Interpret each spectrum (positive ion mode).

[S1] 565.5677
m_z: 76.0729 y: 0.01
m_z: 81.0296 y: 0.01
m_z: 117.0889 y: 0.02
m_z: 186.1231 y: 0.02
m_z: 233.1738 y: 0.02
m_z: 281.2963 y: 0.08 ann: C18H37N2+
m_z: 282.2048 y: 0.02
m_z: 282.2786 y: 0.66 ann: C18H36NO+
m_z: 283.2782 y: 0.11
m_z: 284.2868 y: 0.02
m_z: 296.2607 y: 0.01
m_z: 298.3420 y: 0.01
m_z: 299.2617 y: 0.01
m_z: 299.3052 y: 0.14 ann: C18H39N2O+
m_z: 300.3147 y: 0.02
m_z: 308.2978 y: 0.03
m_z: 309.3261 y: 0.10 ann: C20H41N2+
m_z: 310.2569 y: 0.01
m_z: 310.3103 y: 0.53 ann: C20H40NO+
m_z: 311.3140 y: 0.15
m_z: 312.3249 y: 0.03 ann: C20H42NO+
m_z: 327.3369 y: 0.16 ann: C20H43N2O+
m_z: 328.3421 y: 0.03
m_z: 331.2235 y: 0.02
m_z: 487.3310 y: 0.01
m_z: 493.1769 y: 0.01
m_z: 537.5291 y: 0.01
m_z: 538.5394 y: 0.01
m_z: 546.4459 y: 0.01
m_z: 546.5133 y: 0.01
m_z: 547.5588 y: 0.01
m_z: 549.2337 y: 0.02
m_z: 562.4546 y: 0.01
m_z: 562.5349 y: 0.06
m_z: 563.5404 y: 0.05
m_z: 565.5658 y: 1.00 ann: C36H73N2O2+ (precursor)
Result: [M+H]+ of C36H72N2O2; a weak lead is N-[2-(hexadecanoylamino)ethyl]octadecanamide, CCCCCCCCCCCCCCCCCC(=O)NCCNC(=O)CCCCCCCCCCCCCCC or something close to it. Confidence 0.52. Retention time: 708 s.
Ranked candidates for C36H72N2O2 [M+H]+: N-[2-(hexadecanoylamino)ethyl]octadecanamide, CCCCCCCCCCCCCCCCCC(=O)NCCNC(=O)CCCCCCCCCCCCCCC: 42% | not listed: 58%

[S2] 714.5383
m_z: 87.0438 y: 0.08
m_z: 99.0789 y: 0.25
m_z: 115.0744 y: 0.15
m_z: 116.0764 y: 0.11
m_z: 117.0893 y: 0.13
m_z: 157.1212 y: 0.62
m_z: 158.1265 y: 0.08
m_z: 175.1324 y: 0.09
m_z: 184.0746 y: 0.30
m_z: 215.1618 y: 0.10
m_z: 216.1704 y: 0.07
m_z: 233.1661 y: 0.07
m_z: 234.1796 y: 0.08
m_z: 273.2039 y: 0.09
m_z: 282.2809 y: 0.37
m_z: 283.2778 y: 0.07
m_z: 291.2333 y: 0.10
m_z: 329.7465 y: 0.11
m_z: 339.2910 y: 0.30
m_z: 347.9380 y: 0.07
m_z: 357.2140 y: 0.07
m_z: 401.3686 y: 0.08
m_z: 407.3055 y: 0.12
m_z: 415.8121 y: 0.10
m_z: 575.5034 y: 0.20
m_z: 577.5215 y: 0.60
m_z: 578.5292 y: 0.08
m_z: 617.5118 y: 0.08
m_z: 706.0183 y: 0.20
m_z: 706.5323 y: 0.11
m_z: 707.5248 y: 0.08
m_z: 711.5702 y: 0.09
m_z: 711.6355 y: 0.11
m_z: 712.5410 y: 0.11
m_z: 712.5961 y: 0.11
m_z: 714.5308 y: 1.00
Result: Low-mass fragments fit 87.0438 C4H7O2+. Tentative formulas, best first: C40H77NO7P+ 0.28. Retention time: 713 s.

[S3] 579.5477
m_z: 233.1700 y: 0.05
m_z: 279.2774 y: 0.04 ann: C18H35N2+
m_z: 280.2659 y: 0.14
m_z: 281.2954 y: 0.11 ann: C18H37N2+
m_z: 282.2797 y: 0.90 ann: C18H36NO+
m_z: 283.2860 y: 0.14
m_z: 295.2728 y: 0.04 ann: C18H35N2O+
m_z: 296.2613 y: 0.14
m_z: 297.2872 y: 0.15 ann: C18H37N2O+
m_z: 299.3092 y: 0.21
m_z: 300.3052 y: 0.06
m_z: 308.2944 y: 0.16 ann: C20H38NO+
m_z: 309.3247 y: 0.04 ann: C20H41N2+
m_z: 310.3125 y: 0.35 ann: C20H40NO+
m_z: 311.3124 y: 0.06
m_z: 313.2767 y: 0.04
m_z: 323.2931 y: 0.05 ann: C21H39O2+
m_z: 324.2906 y: 0.30 ann: C20H38NO2+
m_z: 325.2314 y: 0.04
m_z: 325.2946 y: 0.04
m_z: 325.3170 y: 0.05
m_z: 326.3112 y: 0.04
m_z: 327.3313 y: 0.10
m_z: 341.3179 y: 0.09 ann: C20H41N2O2+
m_z: 342.3167 y: 0.05
m_z: 537.5326 y: 0.14 ann: C34H69N2O2+ (C2H2O lost)
m_z: 538.5311 y: 0.05
m_z: 562.3602 y: 0.03
m_z: 562.5250 y: 0.04
m_z: 563.5479 y: 0.22
m_z: 564.5422 y: 0.06
m_z: 576.5506 y: 0.16
m_z: 577.3515 y: 0.05
m_z: 577.3968 y: 0.06
m_z: 577.5308 y: 0.08
m_z: 579.5481 y: 1.00 ann: C36H71N2O3+ (precursor)
Result: Likely formula C36H70N2O3 ([M+H]+, ion C36H71N2O3+). Confidence 0.74. Retention time: 711 s.
Ranked candidates for C36H70N2O3 [M+H]+: CCCCCCCCCCCCCCCC(=O)NCCN(C(C)=O)C(=O)CCCCCCCCCCCCCCC (in silico): 15% | not listed: 85%

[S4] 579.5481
m_z: 81.0300 y: 0.04
m_z: 99.0796 y: 0.03 ann: C6H11O+
m_z: 195.1591 y: 0.04
m_z: 273.1943 y: 0.03
m_z: 280.2642 y: 0.11 ann: C18H34NO+
m_z: 281.2941 y: 0.07 ann: C18H37N2+
m_z: 282.2783 y: 0.40 ann: C18H36NO+
m_z: 283.2829 y: 0.17
m_z: 295.2683 y: 0.04
m_z: 296.2601 y: 0.13 ann: C18H34NO2+
m_z: 297.2867 y: 0.07 ann: C18H37N2O+
m_z: 298.2738 y: 0.03 ann: C18H36NO2+
m_z: 299.3052 y: 0.22 ann: C18H39N2O+
m_z: 300.3033 y: 0.07
m_z: 308.2948 y: 0.13 ann: C20H38NO+
m_z: 309.3184 y: 0.08
m_z: 310.3090 y: 0.25 ann: C20H40NO+
m_z: 311.3114 y: 0.07
m_z: 313.2779 y: 0.03
m_z: 323.3047 y: 0.10 ann: C20H39N2O+
m_z: 324.2891 y: 0.29 ann: C20H38NO2+
m_z: 325.2893 y: 0.05
m_z: 325.3201 y: 0.04 ann: C20H41N2O+
m_z: 327.3353 y: 0.08 ann: C20H43N2O+
m_z: 341.3180 y: 0.08 ann: C20H41N2O2+
m_z: 342.3228 y: 0.03
m_z: 465.3564 y: 0.03
m_z: 537.5473 y: 0.04
m_z: 563.5472 y: 0.20
m_z: 564.5450 y: 0.11
m_z: 565.5612 y: 0.06
m_z: 576.4514 y: 0.03
m_z: 576.5485 y: 0.11
m_z: 577.3925 y: 0.08
m_z: 577.5516 y: 0.14
m_z: 579.5481 y: 1.00 ann: C36H71N2O3+ (precursor)
Result: Likely formula C36H70N2O3 ([M+H]+, ion C36H71N2O3+). Confidence 0.75. Retention time: 709 s.
Ranked candidates for C36H70N2O3 [M+H]+: CCCCCCCCCCCCCCCC(=O)NCCN(C(C)=O)C(=O)CCCCCCCCCCCCCCC (in silico): 15% | not listed: 85%

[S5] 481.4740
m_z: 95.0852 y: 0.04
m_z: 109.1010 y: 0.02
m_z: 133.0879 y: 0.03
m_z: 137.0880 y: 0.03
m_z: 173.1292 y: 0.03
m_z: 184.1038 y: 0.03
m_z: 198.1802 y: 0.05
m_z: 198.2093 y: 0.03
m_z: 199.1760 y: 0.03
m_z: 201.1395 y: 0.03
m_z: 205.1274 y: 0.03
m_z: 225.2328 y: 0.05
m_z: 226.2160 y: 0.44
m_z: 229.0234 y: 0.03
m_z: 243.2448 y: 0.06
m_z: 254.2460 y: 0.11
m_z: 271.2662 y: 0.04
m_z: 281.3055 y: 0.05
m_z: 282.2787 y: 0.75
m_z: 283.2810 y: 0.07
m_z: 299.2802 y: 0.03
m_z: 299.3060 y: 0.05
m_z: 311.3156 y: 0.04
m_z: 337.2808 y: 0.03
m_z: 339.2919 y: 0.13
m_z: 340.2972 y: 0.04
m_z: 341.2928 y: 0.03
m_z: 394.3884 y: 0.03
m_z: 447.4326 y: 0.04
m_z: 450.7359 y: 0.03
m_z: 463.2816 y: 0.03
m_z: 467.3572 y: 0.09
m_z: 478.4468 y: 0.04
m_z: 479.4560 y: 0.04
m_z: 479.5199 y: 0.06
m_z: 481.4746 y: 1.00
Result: Tentative formulas, best first: C30H61N2O2+ 0.70. Top candidate: [M+H]+ of C30H60N2O2. Assuming C30H61N2O2+: fragments: 447.4326 C29H55N2O+, 299.3060 C18H39N2O+, 282.2787 C18H36NO+, 254.2460 C16H32NO+, 226.2160 C14H28NO+, 225.2328 C14H29N2+, 173.1292 C8H17N2O2+, 95.0852 C7H11+. Retention time: 713 s.

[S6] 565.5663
m_z: 95.0804 y: 0.02
m_z: 111.1202 y: 0.02
m_z: 117.0901 y: 0.03
m_z: 221.2391 y: 0.01
m_z: 256.1895 y: 0.02
m_z: 281.2069 y: 0.01
m_z: 281.2953 y: 0.15 ann: C18H37N2+
m_z: 282.2783 y: 0.96 ann: C18H36NO+
m_z: 283.2837 y: 0.17
m_z: 284.2827 y: 0.03
m_z: 297.3350 y: 0.02
m_z: 299.3039 y: 0.19 ann: C18H39N2O+
m_z: 300.3062 y: 0.05
m_z: 302.7232 y: 0.02
m_z: 305.8695 y: 0.02
m_z: 309.3248 y: 0.09 ann: C20H41N2+
m_z: 310.3096 y: 0.79 ann: C20H40NO+
m_z: 311.3138 y: 0.13
m_z: 311.3489 y: 0.02
m_z: 312.3087 y: 0.03
m_z: 314.3484 y: 0.02
m_z: 327.3359 y: 0.23 ann: C20H43N2O+
m_z: 328.3412 y: 0.03
m_z: 328.7472 y: 0.02
m_z: 386.7903 y: 0.02
m_z: 389.2595 y: 0.02
m_z: 503.7075 y: 0.02
m_z: 537.5491 y: 0.03
m_z: 546.5175 y: 0.02
m_z: 561.3528 y: 0.02
m_z: 562.5249 y: 0.11
m_z: 563.3099 y: 0.02
m_z: 563.3550 y: 0.02
m_z: 563.4907 y: 0.02
m_z: 563.5441 y: 0.10
m_z: 565.5649 y: 1.00 ann: C36H73N2O2+ (precursor)
Result: [M+H]+ of C36H72N2O2; a weak lead is N-[2-(hexadecanoylamino)ethyl]octadecanamide, CCCCCCCCCCCCCCCCCC(=O)NCCNC(=O)CCCCCCCCCCCCCCC or something close to it. Confidence 0.52. Retention time: 707 s.
Ranked candidates for C36H72N2O2 [M+H]+: N-[2-(hexadecanoylamino)ethyl]octadecanamide, CCCCCCCCCCCCCCCCCC(=O)NCCNC(=O)CCCCCCCCCCCCCCC: 42% | not listed: 58%

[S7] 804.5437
m_z: 81.0694 y: 0.03
m_z: 99.0800 y: 0.03
m_z: 115.0736 y: 0.04 ann: C6H11O2+
m_z: 117.0933 y: 0.09
m_z: 124.9990 y: 0.03
m_z: 157.1216 y: 0.03
m_z: 175.1317 y: 0.03
m_z: 184.0725 y: 1.00 ann: C5H15NO4P+
m_z: 185.0762 y: 0.08
m_z: 204.1534 y: 0.04
m_z: 233.1782 y: 0.04
m_z: 251.2335 y: 0.05
m_z: 270.7042 y: 0.05
m_z: 273.1936 y: 0.04
m_z: 279.2288 y: 0.04
m_z: 328.7509 y: 0.05
m_z: 341.3085 y: 0.08
m_z: 342.3296 y: 0.03
m_z: 353.2592 y: 0.04
m_z: 357.7731 y: 0.03
m_z: 415.8111 y: 0.04
m_z: 421.2705 y: 0.03
m_z: 603.5312 y: 0.10 ann: C39H71O4+
m_z: 604.5393 y: 0.06 ann: C35H75NO4P+
m_z: 605.5474 y: 0.06 ann: C39H73O4+
m_z: 619.4664 y: 0.04
m_z: 619.5286 y: 0.35 ann: C39H71O5+
m_z: 620.5337 y: 0.19 ann: C35H75NO5P+
m_z: 621.5522 y: 0.09
m_z: 622.5513 y: 0.03
m_z: 788.5488 y: 0.05
m_z: 789.5527 y: 0.03
m_z: 800.6415 y: 0.08
m_z: 801.6541 y: 0.11
m_z: 802.6645 y: 0.23
m_z: 804.5424 y: 0.32 ann: C42H79NO11P+ (precursor)
Result: Likely the lipid PS 36:2;O (C42H78NO11P, [M+H]+). Confidence 0.87. Retention time: 715 s.

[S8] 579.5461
m_z: 175.1337 y: 0.05 ann: C9H19O3+
m_z: 224.1738 y: 0.04
m_z: 233.1743 y: 0.04
m_z: 280.2646 y: 0.23 ann: C18H34NO+
m_z: 281.2403 y: 0.05
m_z: 281.2942 y: 0.15 ann: C18H37N2+
m_z: 282.2785 y: 0.87 ann: C18H36NO+
m_z: 283.2766 y: 0.13
m_z: 295.2733 y: 0.06 ann: C18H35N2O+
m_z: 296.2597 y: 0.21 ann: C18H34NO2+
m_z: 297.2880 y: 0.15 ann: C18H37N2O+
m_z: 298.2952 y: 0.09
m_z: 299.3051 y: 0.38 ann: C18H39N2O+
m_z: 300.2639 y: 0.06
m_z: 300.3118 y: 0.06
m_z: 308.2945 y: 0.13 ann: C20H38NO+
m_z: 309.2986 y: 0.04
m_z: 310.3098 y: 0.49 ann: C20H40NO+
m_z: 311.3167 y: 0.11
m_z: 323.3086 y: 0.11
m_z: 324.2862 y: 0.38 ann: C20H38NO2+
m_z: 325.3036 y: 0.09
m_z: 327.3344 y: 0.06 ann: C20H43N2O+
m_z: 341.3164 y: 0.18 ann: C20H41N2O2+
m_z: 342.3136 y: 0.05
m_z: 395.8029 y: 0.04
m_z: 522.4831 y: 0.04 ann: C33H64NO3+ (C3H7N lost)
m_z: 535.5269 y: 0.07
m_z: 537.5367 y: 0.06 ann: C34H69N2O2+ (C2H2O lost)
m_z: 563.5494 y: 0.31
m_z: 564.5526 y: 0.07
m_z: 569.9248 y: 0.05
m_z: 576.5269 y: 0.13
m_z: 577.3875 y: 0.08
m_z: 577.5405 y: 0.14
m_z: 579.5447 y: 1.00 ann: C36H71N2O3+ (precursor)
Result: Likely formula C36H70N2O3 ([M+H]+, ion C36H71N2O3+). Confidence 0.75. Retention time: 712 s.
Ranked candidates for C36H70N2O3 [M+H]+: CCCCCCCCCCCCCCCC(=O)NCCN(C(C)=O)C(=O)CCCCCCCCCCCCCCC (in silico): 15% | not listed: 85%

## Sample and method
Species: Homo sapiens
Instrument: maXis
Run details: a blank or control run
Run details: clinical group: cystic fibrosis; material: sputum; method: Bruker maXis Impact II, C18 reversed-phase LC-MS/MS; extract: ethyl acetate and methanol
Title: Longitudinal CF Sputum Samples
